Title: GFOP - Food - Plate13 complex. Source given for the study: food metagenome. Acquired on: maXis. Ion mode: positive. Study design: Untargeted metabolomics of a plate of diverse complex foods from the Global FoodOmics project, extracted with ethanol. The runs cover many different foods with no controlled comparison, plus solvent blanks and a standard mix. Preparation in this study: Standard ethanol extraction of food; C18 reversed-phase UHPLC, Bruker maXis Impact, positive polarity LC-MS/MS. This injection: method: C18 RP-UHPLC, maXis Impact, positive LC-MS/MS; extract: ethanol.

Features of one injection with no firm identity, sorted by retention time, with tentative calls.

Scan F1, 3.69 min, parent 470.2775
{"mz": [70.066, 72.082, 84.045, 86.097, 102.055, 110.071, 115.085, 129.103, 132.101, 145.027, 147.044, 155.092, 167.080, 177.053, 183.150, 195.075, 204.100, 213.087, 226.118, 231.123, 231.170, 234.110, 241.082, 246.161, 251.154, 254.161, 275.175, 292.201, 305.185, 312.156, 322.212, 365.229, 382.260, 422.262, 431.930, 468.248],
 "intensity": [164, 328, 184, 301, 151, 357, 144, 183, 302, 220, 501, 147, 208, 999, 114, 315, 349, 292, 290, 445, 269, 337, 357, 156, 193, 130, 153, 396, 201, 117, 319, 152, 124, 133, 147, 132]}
Low-mass fragments fit 155.092 C6H11N4O+, 102.055 C4H8NO2+, 86.097 C5H12N+, 84.045 C4H6NO+, 70.066 C4H8N+. Possible markers: 86.097 (leucine or isoleucine immonium), 84.045 (glutamate or glutamine fragment), 70.066 (proline immonium).

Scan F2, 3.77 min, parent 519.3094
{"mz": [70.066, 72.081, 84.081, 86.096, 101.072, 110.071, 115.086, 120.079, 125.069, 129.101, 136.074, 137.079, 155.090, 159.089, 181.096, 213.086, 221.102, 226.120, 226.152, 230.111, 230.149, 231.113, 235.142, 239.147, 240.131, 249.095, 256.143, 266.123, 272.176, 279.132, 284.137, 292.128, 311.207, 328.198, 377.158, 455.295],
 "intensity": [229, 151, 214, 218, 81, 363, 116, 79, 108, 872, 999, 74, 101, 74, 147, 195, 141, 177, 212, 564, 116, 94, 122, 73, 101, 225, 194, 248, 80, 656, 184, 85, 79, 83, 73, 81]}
Low-mass fragments fit 115.086 C5H11N2O+, 110.071 C5H8N3+, 86.096 C5H12N+, 84.081 C5H10N+, 72.081 C4H10N+, 70.066 C4H8N+. Possible markers: 110.071 (histidine immonium), 86.096 (leucine or isoleucine immonium), 84.081 (lysine or pipecolate immonium).

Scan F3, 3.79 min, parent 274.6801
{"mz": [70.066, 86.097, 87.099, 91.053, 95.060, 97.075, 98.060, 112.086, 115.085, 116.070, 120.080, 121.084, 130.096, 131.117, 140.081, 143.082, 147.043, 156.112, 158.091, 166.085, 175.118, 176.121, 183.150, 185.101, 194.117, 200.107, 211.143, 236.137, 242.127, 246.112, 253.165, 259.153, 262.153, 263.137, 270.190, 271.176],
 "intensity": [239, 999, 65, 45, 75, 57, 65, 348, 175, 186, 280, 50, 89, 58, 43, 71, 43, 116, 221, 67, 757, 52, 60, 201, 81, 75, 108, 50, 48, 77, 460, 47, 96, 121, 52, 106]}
Low-mass fragments fit 70.066 C4H8N+. Possible markers: 70.066 (proline immonium).
